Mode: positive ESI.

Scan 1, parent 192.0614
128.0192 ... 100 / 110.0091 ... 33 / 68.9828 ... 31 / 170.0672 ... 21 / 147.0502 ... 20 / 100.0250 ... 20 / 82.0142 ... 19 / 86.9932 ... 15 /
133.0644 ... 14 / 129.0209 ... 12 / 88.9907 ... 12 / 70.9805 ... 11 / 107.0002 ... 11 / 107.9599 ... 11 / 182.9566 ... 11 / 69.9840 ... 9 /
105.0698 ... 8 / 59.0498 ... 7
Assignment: Low-mass fragments fit 133.0644 C9H9O+. Retention time: 301 s. Collision energy 40.

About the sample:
Source: Homo sapiens
MS platform: Thermo Q Exactive HF-X Orbitrap
Genotype: non-targeting control shRNA
Material: gastric cancer cells
Strain: SNU-668 Erastin-resistant
Method: positive ion mode
Run details: sample source: NC5; treatment: Control
Title: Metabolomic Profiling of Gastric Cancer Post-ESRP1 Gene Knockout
